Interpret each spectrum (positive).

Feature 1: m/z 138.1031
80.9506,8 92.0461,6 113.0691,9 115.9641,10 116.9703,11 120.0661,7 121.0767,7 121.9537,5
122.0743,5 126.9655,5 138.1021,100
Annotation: Ion formula probably C7H12N3+. Elutes at 13.2 min.

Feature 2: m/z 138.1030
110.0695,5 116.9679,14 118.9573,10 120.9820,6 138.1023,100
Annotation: C7H12N3+; most likely C7H11N3 as [M+H]+. No structure assigned. Elutes at 13.2 min.

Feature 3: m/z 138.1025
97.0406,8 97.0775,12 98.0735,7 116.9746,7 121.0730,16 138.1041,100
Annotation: Composition C7H12N3+; not identified further. This scan alone may not settle the call. Elutes at 13.2 min.

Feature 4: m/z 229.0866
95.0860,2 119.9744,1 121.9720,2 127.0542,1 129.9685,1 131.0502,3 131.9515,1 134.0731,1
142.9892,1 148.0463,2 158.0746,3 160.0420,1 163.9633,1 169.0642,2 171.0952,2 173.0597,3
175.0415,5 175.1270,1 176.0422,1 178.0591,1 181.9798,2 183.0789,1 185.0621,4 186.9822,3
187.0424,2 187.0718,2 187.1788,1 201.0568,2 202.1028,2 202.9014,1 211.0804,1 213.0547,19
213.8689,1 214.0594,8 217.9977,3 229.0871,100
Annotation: Composition C14H13O3+; not identified further. Elutes at 13.3 min.

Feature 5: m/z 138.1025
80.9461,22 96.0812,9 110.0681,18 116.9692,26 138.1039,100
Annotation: Ion formula probably C7H12N3+. This scan alone may not settle the call. Elutes at 13.3 min.

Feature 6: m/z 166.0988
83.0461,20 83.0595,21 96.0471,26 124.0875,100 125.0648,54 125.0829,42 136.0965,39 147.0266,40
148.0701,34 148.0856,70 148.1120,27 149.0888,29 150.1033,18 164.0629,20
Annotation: Neutral losses: C2H2O to 124.0875. Low-mass fragments fit 124.0875 C6H10N3+. No formula scored well. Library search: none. Elutes at 13.1 min.

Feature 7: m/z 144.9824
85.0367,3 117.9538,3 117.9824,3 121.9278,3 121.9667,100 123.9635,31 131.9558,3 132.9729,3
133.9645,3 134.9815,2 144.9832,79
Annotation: Reads as inorganic or metal-containing ion. (p = 0.80). Elutes at 13.4 min.

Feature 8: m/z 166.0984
83.0587,9 107.0609,8[C6H7N2+] 120.9537,6 124.0880,69[C6H10N3+] 125.0812,22 141.0699,16 166.0991,100[precursor]
Annotation: C8H12N3O+; most likely C8H11N3O as [M+H]+. No structure assigned. This scan alone may not settle the call. (p = 0.85). Elutes at 13.1 min.
Possible structures for C8H11N3O [M+H]+ (probability): N-(4,6-dimethylpyrimidin-2-yl)acetamide, CC(=O)Nc1nc(C)cc(C)n1, p=28%; N-(2,4-diaminophenyl)acetamide, CC(=O)Nc1ccc(N)cc1N, p=4%; something else, p=68%

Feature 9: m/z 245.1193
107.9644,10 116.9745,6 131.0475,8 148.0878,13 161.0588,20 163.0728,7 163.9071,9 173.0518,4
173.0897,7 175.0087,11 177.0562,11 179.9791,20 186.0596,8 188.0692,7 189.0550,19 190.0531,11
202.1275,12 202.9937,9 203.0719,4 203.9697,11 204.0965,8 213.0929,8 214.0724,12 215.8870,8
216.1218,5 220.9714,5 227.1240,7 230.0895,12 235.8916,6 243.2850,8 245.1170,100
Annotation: Neutral losses: CH4O to 213.0929, C3H6 to 203.0719, C5H8 to 177.0562. No formula scored well. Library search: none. Elutes at 13.2 min.

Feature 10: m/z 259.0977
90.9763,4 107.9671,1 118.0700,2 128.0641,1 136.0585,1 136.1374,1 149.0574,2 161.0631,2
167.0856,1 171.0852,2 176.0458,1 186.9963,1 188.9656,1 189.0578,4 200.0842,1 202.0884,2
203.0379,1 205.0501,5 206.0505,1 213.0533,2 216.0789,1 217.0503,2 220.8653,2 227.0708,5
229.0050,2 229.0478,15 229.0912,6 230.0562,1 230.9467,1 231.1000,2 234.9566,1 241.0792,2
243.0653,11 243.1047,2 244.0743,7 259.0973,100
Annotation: C15H15O4+; most likely C15H14O4 as [M+H]+. No structure assigned. Elutes at 13.4 min.

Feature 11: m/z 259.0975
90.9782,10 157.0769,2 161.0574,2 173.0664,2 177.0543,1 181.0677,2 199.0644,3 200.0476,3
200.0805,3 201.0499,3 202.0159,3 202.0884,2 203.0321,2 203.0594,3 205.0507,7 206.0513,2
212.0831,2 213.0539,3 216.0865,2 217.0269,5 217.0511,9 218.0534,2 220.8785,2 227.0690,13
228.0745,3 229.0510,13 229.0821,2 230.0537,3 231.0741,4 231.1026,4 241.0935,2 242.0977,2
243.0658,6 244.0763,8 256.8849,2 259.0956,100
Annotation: C15H15O4+; most likely C15H14O4 as [M+H]+. No structure assigned. Elutes at 13.5 min.

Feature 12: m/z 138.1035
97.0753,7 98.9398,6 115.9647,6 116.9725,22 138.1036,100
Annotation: Composition C7H12N3+; not identified further. This scan alone may not settle the call. Elutes at 13.2 min.

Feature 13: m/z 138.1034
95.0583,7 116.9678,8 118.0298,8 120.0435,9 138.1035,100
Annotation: Ion formula probably C7H12N3+. This scan alone may not settle the call. Elutes at 13.4 min.

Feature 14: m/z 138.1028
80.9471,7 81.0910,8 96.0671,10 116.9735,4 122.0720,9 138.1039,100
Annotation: C7H12N3+; most likely C7H11N3 as [M+H]+. No structure assigned. Elutes at 13.5 min.

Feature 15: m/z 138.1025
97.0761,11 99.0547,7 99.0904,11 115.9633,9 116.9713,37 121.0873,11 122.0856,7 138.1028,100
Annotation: Composition C7H12N3+; not identified further. This scan alone may not settle the call. Elutes at 13.5 min.

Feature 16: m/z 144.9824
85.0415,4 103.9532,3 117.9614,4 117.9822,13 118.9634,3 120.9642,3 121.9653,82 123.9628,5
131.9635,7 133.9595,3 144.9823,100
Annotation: Reads as inorganic or metal-containing ion. (p = 0.80). Elutes at 13.4 min.

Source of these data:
Sample origin: Citrus sinensis
MS platform: maXis 4G
Preparation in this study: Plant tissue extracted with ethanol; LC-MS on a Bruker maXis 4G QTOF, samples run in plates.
Sample metadata: genotype: rootstock: Sour Orange; hlb disease rating: 4; material: Roots; health: Sick; strain: Parson Brown
Dataset: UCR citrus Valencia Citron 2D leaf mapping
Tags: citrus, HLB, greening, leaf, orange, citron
